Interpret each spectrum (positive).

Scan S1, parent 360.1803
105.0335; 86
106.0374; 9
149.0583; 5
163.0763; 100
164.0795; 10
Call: [M+NH4]+ of C20H22O5; best candidate, uncertain: Di(propylene glycol) dibenzoate, CC(COCC(C)OC(=O)c1ccccc1)OC(=O)c1ccccc1. Likely class: Benzene and substituted derivatives. Estimated probability 0.63. RT = 0.0 min.
Ranked candidates for C20H22O5 [M+NH4]+: 63% Di(propylene glycol) dibenzoate, CC(COCC(C)OC(=O)c1ccccc1)OC(=O)c1ccccc1; 14% 2-(2-benzoyloxypropoxy)propyl benzoate, CC(COC(=O)c1ccccc1)OCC(C)OC(=O)c1ccccc1; 6% 2-(1-benzoyloxypropan-2-yloxy)propyl benzoate, CC(COC(=O)c1ccccc1)OC(C)COC(=O)c1ccccc1; 4% 3-(3-benzoyloxypropoxy)propyl benzoate, O=C(OCCCOCCCOC(=O)c1ccccc1)c1ccccc1; 13% something else
Annotated peaks: 163.0763 = C10H11O2+ (C10H15NO3 lost); 149.0583 = C9H9O2+; 105.0335 = C7H5O+

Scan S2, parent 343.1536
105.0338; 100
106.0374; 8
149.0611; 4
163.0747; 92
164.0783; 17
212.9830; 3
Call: [M+H]+ of C20H22O5; best candidate, uncertain: Di(propylene glycol) dibenzoate, CC(COCC(C)OC(=O)c1ccccc1)OC(=O)c1ccccc1. Likely class: Benzene and substituted derivatives. Estimated probability 0.61. RT = 0.1 min.
Ranked candidates for C20H22O5 [M+H]+: 61% Di(propylene glycol) dibenzoate, CC(COCC(C)OC(=O)c1ccccc1)OC(=O)c1ccccc1; 11% 2-(2-benzoyloxypropoxy)propyl benzoate, CC(COC(=O)c1ccccc1)OCC(C)OC(=O)c1ccccc1; 10% 3-(3-benzoyloxypropoxy)propyl benzoate, O=C(OCCCOCCCOC(=O)c1ccccc1)c1ccccc1; 9% 2-(1-benzoyloxypropan-2-yloxy)propyl benzoate, CC(COC(=O)c1ccccc1)OC(C)COC(=O)c1ccccc1; 9% something else
Annotated peaks: 163.0747 = C10H11O2+ (C10H12O3 lost); 105.0338 = C7H5O+

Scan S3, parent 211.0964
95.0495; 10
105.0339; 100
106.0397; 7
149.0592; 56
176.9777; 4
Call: Likely 2-(2-Hydroxyethoxy)ethyl benzoate, O=C(OCCOCCO)c1ccccc1 (C11H14O4, [M+H]+). Likely class: Benzene and substituted derivatives. Estimated probability 0.75. RT = 0.1 min.
Ranked candidates for C11H14O4 [M+H]+: 75% 2-(2-Hydroxyethoxy)ethyl benzoate, O=C(OCCOCCO)c1ccccc1; 25% something else
Annotated peaks: 149.0592 = C9H9O2+ (*CCOC(=O)c1ccccc1); 105.0339 = C7H5O+ benzoyl; 95.0495 = C6H7O+ (C5H8O3 lost)

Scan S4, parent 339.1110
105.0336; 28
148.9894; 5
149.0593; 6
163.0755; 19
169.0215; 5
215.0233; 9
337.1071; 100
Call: [M+Na]+ of C18H18O5; best candidate, uncertain: Diethylene glycol dibenzoate, O=C(OCCOCCOC(=O)c1ccccc1)c1ccccc1. The selected precursor is its M+2 isotope peak. Estimated probability 0.68. RT = 0.2 min

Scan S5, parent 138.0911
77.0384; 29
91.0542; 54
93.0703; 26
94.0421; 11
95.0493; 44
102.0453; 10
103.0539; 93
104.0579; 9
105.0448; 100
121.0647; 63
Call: Ion formula C8H12NO+; adduct and structure open. Likely class: Benzene and substituted derivatives. Estimated probability 1.00. RT = 0.4 min.
Annotated peaks: 121.0647 = C8H9O+ (NH3 lost); 103.0539 = C8H7+ (H2O + NH3 lost); 95.0493 = C6H7O+ (C2H5N lost); 93.0703 = C7H9+ (CH3NO lost); 91.0542 = C7H7+ (CH5NO lost); 77.0384 = C6H5+ (C2H7NO lost)

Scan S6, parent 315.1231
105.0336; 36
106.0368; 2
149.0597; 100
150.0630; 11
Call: [M+H]+ of C18H18O5; best candidate, uncertain: Diethylene glycol dibenzoate, O=C(OCCOCCOC(=O)c1ccccc1)c1ccccc1. Estimated probability 0.56. RT = 0.6 min.
Ranked candidates for C18H18O5 [M+H]+: 56% Diethylene glycol dibenzoate, O=C(OCCOCCOC(=O)c1ccccc1)c1ccccc1; 44% something else
Annotated peaks: 149.0597 = C9H9O2+ (C9H10O3 lost); 105.0336 = C7H5O+

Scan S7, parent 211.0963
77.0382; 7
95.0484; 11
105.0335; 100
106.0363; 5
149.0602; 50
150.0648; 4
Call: Likely 2-(2-Hydroxyethoxy)ethyl benzoate, O=C(OCCOCCO)c1ccccc1 (C11H14O4, [M+H]+). Estimated probability 0.75. RT = 0.7 min.
Ranked candidates for C11H14O4 [M+H]+: 75% 2-(2-Hydroxyethoxy)ethyl benzoate, O=C(OCCOCCO)c1ccccc1; 25% something else
Annotated peaks: 149.0602 = C9H9O2+ (*CCOC(=O)c1ccccc1); 105.0335 = C7H5O+ benzoyl; 95.0484 = C6H7O+ (C5H8O3 lost); 77.0382 = C6H5+ phenyl

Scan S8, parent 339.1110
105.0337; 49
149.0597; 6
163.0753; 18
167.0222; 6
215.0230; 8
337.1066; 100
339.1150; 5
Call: Likely Diethylene glycol dibenzoate, O=C(OCCOCCOC(=O)c1ccccc1)c1ccccc1 (C18H18O5, [M+Na]+). The selected precursor is its M+2 isotope peak. Estimated probability 0.73. RT = 0.7 min

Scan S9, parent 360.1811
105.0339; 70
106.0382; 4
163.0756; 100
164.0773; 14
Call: [M+NH4]+ of C20H22O5; best candidate, uncertain: Di(propylene glycol) dibenzoate, CC(COCC(C)OC(=O)c1ccccc1)OC(=O)c1ccccc1. Estimated probability 0.63. RT = 1.1 min.
Ranked candidates for C20H22O5 [M+NH4]+: 63% Di(propylene glycol) dibenzoate, CC(COCC(C)OC(=O)c1ccccc1)OC(=O)c1ccccc1; 14% 2-(2-benzoyloxypropoxy)propyl benzoate, CC(COC(=O)c1ccccc1)OCC(C)OC(=O)c1ccccc1; 6% 2-(1-benzoyloxypropan-2-yloxy)propyl benzoate, CC(COC(=O)c1ccccc1)OC(C)COC(=O)c1ccccc1; 4% 3-(3-benzoyloxypropoxy)propyl benzoate, O=C(OCCCOCCCOC(=O)c1ccccc1)c1ccccc1; 13% something else
Annotated peaks: 163.0756 = C10H11O2+ (C10H15NO3 lost); 105.0339 = C7H5O+

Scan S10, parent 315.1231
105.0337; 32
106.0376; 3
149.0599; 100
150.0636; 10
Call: [M+H]+ of C18H18O5; best candidate, uncertain: Diethylene glycol dibenzoate, O=C(OCCOCCOC(=O)c1ccccc1)c1ccccc1. Estimated probability 0.56. RT = 1.1 min.
Ranked candidates for C18H18O5 [M+H]+: 56% Diethylene glycol dibenzoate, O=C(OCCOCCOC(=O)c1ccccc1)c1ccccc1; 44% something else
Annotated peaks: 149.0599 = C9H9O2+ (C9H10O3 lost); 105.0337 = C7H5O+

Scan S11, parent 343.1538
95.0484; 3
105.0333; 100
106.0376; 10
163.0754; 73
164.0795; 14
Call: [M+H]+ of C20H22O5; best candidate, uncertain: Di(propylene glycol) dibenzoate, CC(COCC(C)OC(=O)c1ccccc1)OC(=O)c1ccccc1. Likely class: Benzene and substituted derivatives. Estimated probability 0.61. RT = 1.2 min.
Ranked candidates for C20H22O5 [M+H]+: 61% Di(propylene glycol) dibenzoate, CC(COCC(C)OC(=O)c1ccccc1)OC(=O)c1ccccc1; 11% 2-(2-benzoyloxypropoxy)propyl benzoate, CC(COC(=O)c1ccccc1)OCC(C)OC(=O)c1ccccc1; 10% 3-(3-benzoyloxypropoxy)propyl benzoate, O=C(OCCCOCCCOC(=O)c1ccccc1)c1ccccc1; 9% 2-(1-benzoyloxypropan-2-yloxy)propyl benzoate, CC(COC(=O)c1ccccc1)OC(C)COC(=O)c1ccccc1; 9% something else
Annotated peaks: 163.0754 = C10H11O2+ (C10H12O3 lost); 105.0333 = C7H5O+

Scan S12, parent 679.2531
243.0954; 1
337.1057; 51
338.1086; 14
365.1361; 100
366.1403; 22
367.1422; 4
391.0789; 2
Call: Tentative formulas, best first: C40H39O10+ (96% of fragment height). RT = 1.2 min

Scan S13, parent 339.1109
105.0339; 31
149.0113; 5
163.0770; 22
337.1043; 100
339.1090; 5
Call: [M+Na]+ of C18H18O5; best candidate, uncertain: Diethylene glycol dibenzoate, O=C(OCCOCCOC(=O)c1ccccc1)c1ccccc1. The selected precursor is its M+2 isotope peak. Estimated probability 0.66. RT = 1.3 min

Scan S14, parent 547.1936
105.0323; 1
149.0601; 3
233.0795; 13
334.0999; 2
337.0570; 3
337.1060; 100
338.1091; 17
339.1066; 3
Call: Tentative formulas, best first: C29H32NaO9+ (100% of fragment height); C26H31N2O11+ (100% of fragment height). RT = 1.5 min

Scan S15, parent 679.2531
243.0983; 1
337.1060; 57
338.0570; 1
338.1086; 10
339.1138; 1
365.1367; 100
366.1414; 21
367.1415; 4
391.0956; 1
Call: Tentative formulas, best first: C40H39O10+ (96% of fragment height). RT = 1.7 min

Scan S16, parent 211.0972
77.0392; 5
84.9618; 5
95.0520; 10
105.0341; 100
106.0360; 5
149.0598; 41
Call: Likely 2-(2-Hydroxyethoxy)ethyl benzoate, O=C(OCCOCCO)c1ccccc1 (C11H14O4, [M+H]+). Likely class: Benzene and substituted derivatives. Estimated probability 0.74. RT = 1.8 min.
Ranked candidates for C11H14O4 [M+H]+: 74% 2-(2-Hydroxyethoxy)ethyl benzoate, O=C(OCCOCCO)c1ccccc1; 26% something else
Annotated peaks: 149.0598 = C9H9O2+ (*CCOC(=O)c1ccccc1); 105.0341 = C7H5O+ benzoyl; 77.0392 = C6H5+ phenyl

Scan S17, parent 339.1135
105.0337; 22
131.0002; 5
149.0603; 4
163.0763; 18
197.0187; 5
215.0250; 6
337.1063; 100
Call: [M+Na]+ of C18H18O5; best candidate, uncertain: Diethylene glycol dibenzoate, O=C(OCCOCCOC(=O)c1ccccc1)c1ccccc1. The selected precursor is its M+2 isotope peak. Estimated probability 0.68. RT = 1.8 min

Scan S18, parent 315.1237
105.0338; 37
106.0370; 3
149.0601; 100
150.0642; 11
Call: [M+H]+ of C18H18O5; best candidate, uncertain: Diethylene glycol dibenzoate, O=C(OCCOCCOC(=O)c1ccccc1)c1ccccc1. Estimated probability 0.56. RT = 2.1 min.
Ranked candidates for C18H18O5 [M+H]+: 56% Diethylene glycol dibenzoate, O=C(OCCOCCOC(=O)c1ccccc1)c1ccccc1; 44% something else
Annotated peaks: 149.0601 = C9H9O2+ (C9H10O3 lost); 105.0338 = C7H5O+

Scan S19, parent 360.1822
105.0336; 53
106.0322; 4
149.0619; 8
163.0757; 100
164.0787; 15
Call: [M+NH4]+ of C20H22O5; best candidate, uncertain: Di(propylene glycol) dibenzoate, CC(COCC(C)OC(=O)c1ccccc1)OC(=O)c1ccccc1. Estimated probability 0.63. RT = 2.1 min.
Ranked candidates for C20H22O5 [M+NH4]+: 63% Di(propylene glycol) dibenzoate, CC(COCC(C)OC(=O)c1ccccc1)OC(=O)c1ccccc1; 14% 2-(2-benzoyloxypropoxy)propyl benzoate, CC(COC(=O)c1ccccc1)OCC(C)OC(=O)c1ccccc1; 6% 2-(1-benzoyloxypropan-2-yloxy)propyl benzoate, CC(COC(=O)c1ccccc1)OC(C)COC(=O)c1ccccc1; 4% 3-(3-benzoyloxypropoxy)propyl benzoate, O=C(OCCCOCCCOC(=O)c1ccccc1)c1ccccc1; 13% something else
Annotated peaks: 163.0757 = C10H11O2+ (C10H15NO3 lost); 105.0336 = C7H5O+

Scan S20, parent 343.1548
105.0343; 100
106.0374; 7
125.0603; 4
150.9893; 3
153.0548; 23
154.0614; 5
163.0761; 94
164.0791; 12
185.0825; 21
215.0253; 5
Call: [M+H]+ of C20H22O5; best candidate, uncertain: Di(propylene glycol) dibenzoate, CC(COCC(C)OC(=O)c1ccccc1)OC(=O)c1ccccc1. Likely class: Benzene and substituted derivatives. Estimated probability 0.59. RT = 2.2 min.
Ranked candidates for C20H22O5 [M+H]+: 59% Di(propylene glycol) dibenzoate, CC(COCC(C)OC(=O)c1ccccc1)OC(=O)c1ccccc1; 11% 2-(2-benzoyloxypropoxy)propyl benzoate, CC(COC(=O)c1ccccc1)OCC(C)OC(=O)c1ccccc1; 10% 3-(3-benzoyloxypropoxy)propyl benzoate, O=C(OCCCOCCCOC(=O)c1ccccc1)c1ccccc1; 9% 2-(1-benzoyloxypropan-2-yloxy)propyl benzoate, CC(COC(=O)c1ccccc1)OC(C)COC(=O)c1ccccc1; 11% something else
Annotated peaks: 185.0825 = C9H13O4+ (C11H10O lost); 163.0761 = C10H11O2+ (C10H12O3 lost); 153.0548 = C8H9O3+ (C12H14O2 lost); 125.0603 = C7H9O2+; 105.0343 = C7H5O+

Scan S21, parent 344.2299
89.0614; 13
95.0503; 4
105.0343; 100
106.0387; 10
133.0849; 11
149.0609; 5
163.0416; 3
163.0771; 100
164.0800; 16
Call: Likely heptaethylene glycol, OCCOCCOCCOCCOCCOCCOCCO (C14H30O8, [M+NH4]+). Likely class: Organooxygen compounds. Estimated probability 0.86. RT = 2.6 min.
Ranked candidates for C14H30O8 [M+NH4]+: 86% heptaethylene glycol, OCCOCCOCCOCCOCCOCCOCCO; 14% something else
Annotated peaks: 163.0771 = C10H11O2+ (C4H23NO6 lost); 149.0609 = C9H9O2+ (C5H25NO6 lost); 133.0849 = C6H13O3+ (*CCOCCOCCO); 105.0343 = C7H5O+; 95.0503 = C6H7O+; 89.0614 = C4H9O2+ (*CCOCCO)

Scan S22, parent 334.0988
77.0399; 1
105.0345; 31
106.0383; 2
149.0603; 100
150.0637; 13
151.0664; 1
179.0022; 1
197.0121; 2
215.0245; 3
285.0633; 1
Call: No confident match or formula. RT = 2.6 min

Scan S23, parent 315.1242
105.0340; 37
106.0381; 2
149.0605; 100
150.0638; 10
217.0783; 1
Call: Likely Diethylene glycol dibenzoate, O=C(OCCOCCOC(=O)c1ccccc1)c1ccccc1 or a close isomer (C18H18O5, [M+H]+). Estimated probability 0.89. RT = 2.6 min.
Ranked candidates for C18H18O5 [M+H]+: 48% Diethylene glycol dibenzoate, O=C(OCCOCCOC(=O)c1ccccc1)c1ccccc1; 52% something else
Annotated peaks: 149.0605 = C9H9O2+ (C9H10O3 lost); 105.0340 = C7H5O+

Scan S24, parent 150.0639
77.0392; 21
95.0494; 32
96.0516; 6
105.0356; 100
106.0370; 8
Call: Ion formula C9H9O2+; adduct and structure open. The selected precursor is its M+1 isotope peak. Estimated probability 0.92. RT = 2.7 min

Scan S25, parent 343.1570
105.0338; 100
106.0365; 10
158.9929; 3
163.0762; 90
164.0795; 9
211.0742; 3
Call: [M+H]+ of C20H22O5; best candidate, uncertain: Di(propylene glycol) dibenzoate, CC(COCC(C)OC(=O)c1ccccc1)OC(=O)c1ccccc1. Likely class: Benzene and substituted derivatives. Estimated probability 0.61. RT = 2.8 min.
Ranked candidates for C20H22O5 [M+H]+: 61% Di(propylene glycol) dibenzoate, CC(COCC(C)OC(=O)c1ccccc1)OC(=O)c1ccccc1; 11% 2-(2-benzoyloxypropoxy)propyl benzoate, CC(COC(=O)c1ccccc1)OCC(C)OC(=O)c1ccccc1; 10% 3-(3-benzoyloxypropoxy)propyl benzoate, O=C(OCCCOCCCOC(=O)c1ccccc1)c1ccccc1; 9% 2-(1-benzoyloxypropan-2-yloxy)propyl benzoate, CC(COC(=O)c1ccccc1)OC(C)COC(=O)c1ccccc1; 9% something else
Annotated peaks: 163.0762 = C10H11O2+ (C10H12O3 lost); 105.0338 = C7H5O+

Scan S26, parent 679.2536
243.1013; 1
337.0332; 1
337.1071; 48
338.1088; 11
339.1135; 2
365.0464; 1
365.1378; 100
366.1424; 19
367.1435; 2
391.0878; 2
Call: Tentative formulas, best first: C40H39O10+ (96% of fragment height). RT = 2.8 min

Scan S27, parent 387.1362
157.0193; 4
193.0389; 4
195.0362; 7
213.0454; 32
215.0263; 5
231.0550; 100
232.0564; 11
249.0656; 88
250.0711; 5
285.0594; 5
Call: Reads as metal adduct ion. Estimated probability 0.60. RT = 3.0 min

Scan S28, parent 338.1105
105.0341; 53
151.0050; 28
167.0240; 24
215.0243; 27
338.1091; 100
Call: Best ion formula, uncertain: C18H18NaO5+. The selected precursor is its M+1 isotope peak. RT = 3.1 min

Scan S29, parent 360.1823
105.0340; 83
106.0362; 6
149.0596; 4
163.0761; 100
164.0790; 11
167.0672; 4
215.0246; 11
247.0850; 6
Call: [M+NH4]+ of C20H22O5; best candidate, uncertain: Di(propylene glycol) dibenzoate, CC(COCC(C)OC(=O)c1ccccc1)OC(=O)c1ccccc1. Likely class: Benzene and substituted derivatives. Estimated probability 0.62. RT = 3.2 min.
Ranked candidates for C20H22O5 [M+NH4]+: 62% Di(propylene glycol) dibenzoate, CC(COCC(C)OC(=O)c1ccccc1)OC(=O)c1ccccc1; 14% 2-(2-benzoyloxypropoxy)propyl benzoate, CC(COC(=O)c1ccccc1)OCC(C)OC(=O)c1ccccc1; 6% 2-(1-benzoyloxypropan-2-yloxy)propyl benzoate, CC(COC(=O)c1ccccc1)OC(C)COC(=O)c1ccccc1; 4% 3-(3-benzoyloxypropoxy)propyl benzoate, O=C(OCCCOCCCOC(=O)c1ccccc1)c1ccccc1; 14% something else
Annotated peaks: 163.0761 = C10H11O2+ (C10H15NO3 lost); 149.0596 = C9H9O2+; 105.0340 = C7H5O+

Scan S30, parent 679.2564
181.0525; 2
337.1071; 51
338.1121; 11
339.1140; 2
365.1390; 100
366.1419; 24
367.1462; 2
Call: Best ion formula, uncertain: C38H40NaO10+. This ion alone may not settle the call. Estimated probability 0.65. RT = 3.3 min

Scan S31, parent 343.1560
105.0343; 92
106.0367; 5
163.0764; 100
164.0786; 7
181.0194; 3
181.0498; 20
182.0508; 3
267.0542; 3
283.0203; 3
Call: [M+H]+ of C20H22O5; best candidate, uncertain: Di(propylene glycol) dibenzoate, CC(COCC(C)OC(=O)c1ccccc1)OC(=O)c1ccccc1. Likely class: Benzene and substituted derivatives. Estimated probability 0.60. RT = 3.3 min.
Ranked candidates for C20H22O5 [M+H]+: 60% Di(propylene glycol) dibenzoate, CC(COCC(C)OC(=O)c1ccccc1)OC(=O)c1ccccc1; 11% 2-(2-benzoyloxypropoxy)propyl benzoate, CC(COC(=O)c1ccccc1)OCC(C)OC(=O)c1ccccc1; 10% 3-(3-benzoyloxypropoxy)propyl benzoate, O=C(OCCCOCCCOC(=O)c1ccccc1)c1ccccc1; 9% 2-(1-benzoyloxypropan-2-yloxy)propyl benzoate, CC(COC(=O)c1ccccc1)OC(C)COC(=O)c1ccccc1; 10% something else
Annotated peaks: 181.0498 = C9H9O4+ (C11H14O lost); 163.0764 = C10H11O2+ (C10H12O3 lost); 105.0343 = C7H5O+

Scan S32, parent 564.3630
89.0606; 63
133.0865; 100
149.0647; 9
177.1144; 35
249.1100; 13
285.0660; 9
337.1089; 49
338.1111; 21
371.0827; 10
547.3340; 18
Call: Ion formula C24H54NO13+; adduct and structure open. This scan alone may not settle the call. Estimated probability 0.97. RT = 3.3 min.
Annotated peaks: 547.3340 = C24H51O13+ (NH3 lost); 249.1100 = C14H17O4+; 133.0865 = C6H13O3+; 89.0606 = C4H9O2+

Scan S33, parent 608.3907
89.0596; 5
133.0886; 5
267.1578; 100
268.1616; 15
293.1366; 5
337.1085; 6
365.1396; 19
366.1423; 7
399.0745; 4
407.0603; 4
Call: [M+NH4]+ of C26H54O14; best candidate, uncertain: HO-PEG13-OH, OCCOCCOCCOCCOCCOCCOCCOCCOCCOCCOCCOCCOCCO. Likely class: Organooxygen compounds. Estimated probability 0.69. RT = 3.4 min.
Ranked candidates for C26H54O14 [M+NH4]+: 69% HO-PEG13-OH, OCCOCCOCCOCCOCCOCCOCCOCCOCCOCCOCCOCCOCCO; 31% something else
Annotated peaks: 293.1366 = C16H21O5+; 267.1578 = C15H23O4+; 89.0596 = C4H9O2+

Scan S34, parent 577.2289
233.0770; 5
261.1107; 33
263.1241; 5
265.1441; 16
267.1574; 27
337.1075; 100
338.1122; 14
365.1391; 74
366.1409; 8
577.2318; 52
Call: Tentatively Ssioriside, COc1cc(CC(CO)C(COC2OCC(O)C(O)C2O)Cc2cc(OC)c(O)c(OC)c2)cc(OC)c1O or a related isomer (C27H38O12, [M+Na]+). This ion alone may not settle the call. Estimated probability 0.51. RT = 3.5 min.
Annotated peaks: 577.2318 = precursor; 263.1241 = C13H20NaO4+; 233.0770 = C11H14NaO4+

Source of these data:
Source: Homo sapiens
Acquired on: maXis
Preparation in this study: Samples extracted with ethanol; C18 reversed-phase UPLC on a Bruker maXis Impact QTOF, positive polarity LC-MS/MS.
Clinical group: healthy late preterm infant
Material: feces
Method: C18 RP-UPLC maXis Impact positive mode
